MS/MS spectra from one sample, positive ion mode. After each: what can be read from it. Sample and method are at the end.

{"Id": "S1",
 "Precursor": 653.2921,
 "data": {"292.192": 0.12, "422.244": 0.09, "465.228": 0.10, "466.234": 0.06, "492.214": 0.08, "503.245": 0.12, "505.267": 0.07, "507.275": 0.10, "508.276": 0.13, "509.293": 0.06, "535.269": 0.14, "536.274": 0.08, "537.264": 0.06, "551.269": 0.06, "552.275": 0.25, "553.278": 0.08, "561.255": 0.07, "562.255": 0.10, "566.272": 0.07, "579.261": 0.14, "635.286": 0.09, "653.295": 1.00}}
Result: Losses from the precursor: H2O to 635.286. Ion formula probably C37H41N4O7+. A better scan would help confirm this. (p = 0.63). Elutes at 10.9 min.

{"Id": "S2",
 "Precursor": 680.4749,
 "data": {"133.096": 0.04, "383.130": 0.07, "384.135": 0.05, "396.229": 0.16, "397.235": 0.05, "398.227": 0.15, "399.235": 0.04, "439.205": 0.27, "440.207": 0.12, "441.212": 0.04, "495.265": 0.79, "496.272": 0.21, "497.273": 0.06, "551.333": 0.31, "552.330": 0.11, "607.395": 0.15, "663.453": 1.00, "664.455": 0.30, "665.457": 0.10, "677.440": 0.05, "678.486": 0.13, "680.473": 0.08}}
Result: Losses from the precursor: NH3 to 663.453. Likely Tris(2,4-di-tert-butylphenyl)phosphate, CC(C)(C)c1ccc(OP(=O)(Oc2ccc(C(C)(C)C)cc2C(C)(C)C)Oc2ccc(C(C)(C)C)cc2C(C)(C)C)c(C(C)(C)C)c1 (C42H63O4P, [M+NH4]+). Likely class: Organic phosphoric acids and derivatives. (p = 0.76). Elutes at 14.1 min.
Possible structures for C42H63O4P [M+NH4]+ (probability): 76% Tris(2,4-di-tert-butylphenyl)phosphate, CC(C)(C)c1ccc(OP(=O)(Oc2ccc(C(C)(C)C)cc2C(C)(C)C)Oc2ccc(C(C)(C)C)cc2C(C)(C)C)c(C(C)(C)C)c1 | 24% other

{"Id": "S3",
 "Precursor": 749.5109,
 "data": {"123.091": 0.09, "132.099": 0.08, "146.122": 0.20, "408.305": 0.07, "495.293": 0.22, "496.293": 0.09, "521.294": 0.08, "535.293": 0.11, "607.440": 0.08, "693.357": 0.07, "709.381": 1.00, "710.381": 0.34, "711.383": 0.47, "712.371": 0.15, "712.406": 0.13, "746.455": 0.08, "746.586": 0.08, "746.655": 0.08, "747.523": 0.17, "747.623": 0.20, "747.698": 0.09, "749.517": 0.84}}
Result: Ion formula probably C41H75NaO8P+. This ion alone may not settle the call. Much of the strong signal is not assigned to this ion. Elutes at 12.8 min.

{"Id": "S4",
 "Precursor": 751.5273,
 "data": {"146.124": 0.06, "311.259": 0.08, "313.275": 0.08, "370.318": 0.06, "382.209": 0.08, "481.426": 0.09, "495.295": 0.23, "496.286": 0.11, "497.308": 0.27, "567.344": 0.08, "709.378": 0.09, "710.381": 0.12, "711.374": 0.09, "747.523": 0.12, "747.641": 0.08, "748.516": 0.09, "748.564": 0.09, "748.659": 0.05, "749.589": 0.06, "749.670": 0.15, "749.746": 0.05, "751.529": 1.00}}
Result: Ion formula probably C41H77NaO8P+. This ion alone may not settle the call. Elutes at 13.4 min.

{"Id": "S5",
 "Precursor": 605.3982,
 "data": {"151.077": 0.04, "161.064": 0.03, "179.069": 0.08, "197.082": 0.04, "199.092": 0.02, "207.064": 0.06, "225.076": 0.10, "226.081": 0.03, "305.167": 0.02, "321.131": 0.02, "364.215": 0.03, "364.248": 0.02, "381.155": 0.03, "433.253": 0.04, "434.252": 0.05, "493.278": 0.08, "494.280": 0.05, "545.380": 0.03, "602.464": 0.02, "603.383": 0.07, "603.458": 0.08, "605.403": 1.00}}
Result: Losses from the precursor: C2H4O2 to 545.380. Ion formula probably C33H58NaO8+. A better scan would help confirm this. (p = 0.72). Elutes at 12.0 min.

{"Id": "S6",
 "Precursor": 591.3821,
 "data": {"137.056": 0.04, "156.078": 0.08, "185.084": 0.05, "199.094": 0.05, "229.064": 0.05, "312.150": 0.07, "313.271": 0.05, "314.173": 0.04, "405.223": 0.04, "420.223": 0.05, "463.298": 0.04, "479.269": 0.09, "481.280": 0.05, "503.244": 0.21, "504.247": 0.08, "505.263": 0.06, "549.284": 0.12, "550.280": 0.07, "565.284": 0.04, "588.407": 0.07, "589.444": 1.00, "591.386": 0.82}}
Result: Ion formula probably C32H56NaO8+. A better scan would help confirm this. Elutes at 11.8 min.

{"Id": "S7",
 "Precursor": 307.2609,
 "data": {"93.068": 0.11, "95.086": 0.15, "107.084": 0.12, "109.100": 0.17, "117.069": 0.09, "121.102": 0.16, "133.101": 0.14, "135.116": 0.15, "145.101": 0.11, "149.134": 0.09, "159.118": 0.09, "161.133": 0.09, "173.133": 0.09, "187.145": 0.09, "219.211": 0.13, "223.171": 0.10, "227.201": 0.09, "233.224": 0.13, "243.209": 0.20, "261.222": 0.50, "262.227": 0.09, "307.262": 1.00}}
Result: A weak lead: FA 18:3 ethyl ester, C20H34O2, [M+H]+. (p = 0.56). Elutes at 10.9 min.

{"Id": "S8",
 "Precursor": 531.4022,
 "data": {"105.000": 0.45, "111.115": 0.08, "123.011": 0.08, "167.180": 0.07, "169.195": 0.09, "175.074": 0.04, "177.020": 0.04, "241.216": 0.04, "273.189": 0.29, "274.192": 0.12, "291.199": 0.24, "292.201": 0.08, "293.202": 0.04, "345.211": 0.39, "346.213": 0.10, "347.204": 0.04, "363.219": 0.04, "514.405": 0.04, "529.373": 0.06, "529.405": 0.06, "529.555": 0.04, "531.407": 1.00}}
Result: [M+H]+ of C30H58O5S; probably CCCCCCCCCCCCOC(=O)CCSCCC(=O)OCCCCCCC(O)CCCCC or a near isomer. Likely class: Carboxylic acids and derivatives. (p = 0.89). Elutes at 12.7 min.
Possible structures for C30H58O5S [M+H]+ (probability): 21% Didodecyl 3,3'-sulphinylbispropionate, CCCCCCCCCCCCOC(=O)CC[S+]([O-])CCC(=O)OCCCCCCCCCCCC | 12% CCCCCCCCCCCCOC(=O)CCSCCC(=O)OCCCCCCC(O)CCCCC | 67% other

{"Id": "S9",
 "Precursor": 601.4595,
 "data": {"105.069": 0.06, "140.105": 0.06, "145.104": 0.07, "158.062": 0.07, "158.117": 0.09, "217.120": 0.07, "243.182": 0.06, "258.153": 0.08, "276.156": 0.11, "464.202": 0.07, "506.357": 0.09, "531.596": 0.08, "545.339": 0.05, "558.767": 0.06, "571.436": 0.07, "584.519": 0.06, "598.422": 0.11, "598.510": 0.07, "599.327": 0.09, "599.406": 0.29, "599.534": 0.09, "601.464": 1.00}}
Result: Ion formula probably C32H66NaO8+. This ion alone may not settle the call. Elutes at 11.6 min.

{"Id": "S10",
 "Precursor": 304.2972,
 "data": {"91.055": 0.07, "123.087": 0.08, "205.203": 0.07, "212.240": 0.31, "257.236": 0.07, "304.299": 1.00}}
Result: [M]+ of C21H38N; a weak lead is Benzododecinium, CCCCCCCCCCCC[N+](C)(C)Cc1ccccc1 or something close to it. Elutes at 12.1 min.

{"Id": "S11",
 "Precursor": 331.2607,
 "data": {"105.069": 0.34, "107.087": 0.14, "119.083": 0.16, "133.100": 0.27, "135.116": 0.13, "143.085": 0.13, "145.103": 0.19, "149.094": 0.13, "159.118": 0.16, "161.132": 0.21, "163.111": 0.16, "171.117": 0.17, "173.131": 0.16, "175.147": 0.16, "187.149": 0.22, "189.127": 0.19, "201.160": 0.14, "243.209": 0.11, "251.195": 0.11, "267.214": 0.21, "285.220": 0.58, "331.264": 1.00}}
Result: Losses from the precursor: C2H6O to 285.220. The ion is C22H35O2+. Likely class: Fatty Acyls. (p = 1.00). Elutes at 10.7 min.

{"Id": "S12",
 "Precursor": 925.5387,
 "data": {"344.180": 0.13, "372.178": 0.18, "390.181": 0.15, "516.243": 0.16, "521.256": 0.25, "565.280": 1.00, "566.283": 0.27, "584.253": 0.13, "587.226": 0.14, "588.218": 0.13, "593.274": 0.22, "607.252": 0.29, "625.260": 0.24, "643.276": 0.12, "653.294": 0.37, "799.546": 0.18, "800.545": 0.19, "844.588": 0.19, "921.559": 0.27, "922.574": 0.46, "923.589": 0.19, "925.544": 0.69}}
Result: Ion formula probably C55H74N4NaO7+. This ion alone may not settle the call. (p = 0.58). Elutes at 13.1 min.

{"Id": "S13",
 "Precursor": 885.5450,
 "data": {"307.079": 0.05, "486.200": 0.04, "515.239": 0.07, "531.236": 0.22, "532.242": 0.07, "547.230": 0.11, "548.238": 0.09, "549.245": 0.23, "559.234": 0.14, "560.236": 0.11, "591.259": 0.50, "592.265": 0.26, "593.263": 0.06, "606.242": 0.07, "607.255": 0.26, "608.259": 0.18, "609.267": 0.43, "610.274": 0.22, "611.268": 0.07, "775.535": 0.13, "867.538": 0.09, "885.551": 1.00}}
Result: Losses from the precursor: H2O to 867.538. Ion C55H73N4O6+, likely [M+H]+ of C55H72N4O6; structure open. A better scan would help confirm this. (p = 0.72). Elutes at 13.1 min.
Possible structures for C55H72N4O6 [M+H]+ (probability): 30% C=CC1=C(C)C2=NC1=CC1=NC(=C(CC)C1=CO)C=c1[nH]c3c(c1C)C(=O)C(C(=O)OC)C=3C1=NC(=C2)C(C)C1CCC(=O)OCC=C(C)CCCC(C)CCCC(C)CCCC(C)C | 5% C=CC1=C(C)C2=NC1=CC1=NC(=CC3=NC4=C(C5=NC(=C2)C(C)C5CCC(=O)OCC=C(C)CCCC(C)CCCC(C)CCCC(C)C)C(O)(C(=O)OC)C(=O)C4=C3C)C(CC)=C1C | 3% C=CC1=C2C=C3N=C(C=c4[nH]c5c(c4C)C(=O)C(C(=O)OC)C=5C4=NC(=CC(=N2)C1=CO)C(C)C4CCC(=O)OCC=C(C)CCCC(C)CCCC(C)CCCC(C)C)C(CC)=C3C | 62% other

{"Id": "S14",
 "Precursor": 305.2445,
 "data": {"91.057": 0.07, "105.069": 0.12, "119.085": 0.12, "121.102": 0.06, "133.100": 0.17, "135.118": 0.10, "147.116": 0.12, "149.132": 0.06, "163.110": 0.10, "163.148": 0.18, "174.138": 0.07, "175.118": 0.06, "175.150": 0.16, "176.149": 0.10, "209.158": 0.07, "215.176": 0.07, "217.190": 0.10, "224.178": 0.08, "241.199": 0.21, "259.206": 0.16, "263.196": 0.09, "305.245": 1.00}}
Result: Losses from the precursor: C3H6 to 263.196. Ion formula probably C20H33O2+. (p = 0.74). Elutes at 10.3 min.

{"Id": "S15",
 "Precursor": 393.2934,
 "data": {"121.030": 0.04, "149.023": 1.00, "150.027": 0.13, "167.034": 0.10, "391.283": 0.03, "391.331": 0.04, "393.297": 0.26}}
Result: Ion C22H42NaO4+, likely [M+Na]+ of C22H42O4; structure open. Elutes at 11.3 min.

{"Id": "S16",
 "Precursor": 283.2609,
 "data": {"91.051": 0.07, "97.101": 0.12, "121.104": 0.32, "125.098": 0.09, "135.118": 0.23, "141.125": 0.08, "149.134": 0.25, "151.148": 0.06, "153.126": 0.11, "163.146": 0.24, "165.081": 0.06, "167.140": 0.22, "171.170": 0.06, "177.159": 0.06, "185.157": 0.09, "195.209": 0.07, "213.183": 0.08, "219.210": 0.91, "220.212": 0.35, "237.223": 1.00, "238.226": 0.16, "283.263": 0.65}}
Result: Ion C18H35O2+, likely [M+H]+ of C18H34O2; structure open. Likely class: Fatty Acyls. (p = 0.85). Elutes at 11.3 min.

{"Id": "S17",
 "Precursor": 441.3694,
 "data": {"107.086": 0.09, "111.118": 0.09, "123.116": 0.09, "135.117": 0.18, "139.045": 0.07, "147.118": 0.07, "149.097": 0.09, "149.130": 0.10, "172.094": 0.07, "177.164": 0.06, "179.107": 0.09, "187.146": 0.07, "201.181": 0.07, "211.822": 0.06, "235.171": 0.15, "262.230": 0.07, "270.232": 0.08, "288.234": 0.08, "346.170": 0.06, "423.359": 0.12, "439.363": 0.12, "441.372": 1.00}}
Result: Losses from the precursor: H2O to 423.359. Ion formula probably C30H49O2+. (p = 0.79). Elutes at 10.8 min.
Possible structures for C30H48O2 [M+H]+ (probability): 20% 11-oxo-alpha-amyrin, CC1CCC2(C)CCC3(C)C(=CC(=O)C4C5(C)CCC(O)C(C)(C)C5CCC43C)C2C1C | 80% other

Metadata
Organism: Cyanobacteria
MS platform: maXis
Preparation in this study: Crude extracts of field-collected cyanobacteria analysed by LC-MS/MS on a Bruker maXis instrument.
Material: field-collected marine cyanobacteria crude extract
Method: maXis LC-MS/MS
Data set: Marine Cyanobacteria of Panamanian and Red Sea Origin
Keywords: cyanobacteria
Accession: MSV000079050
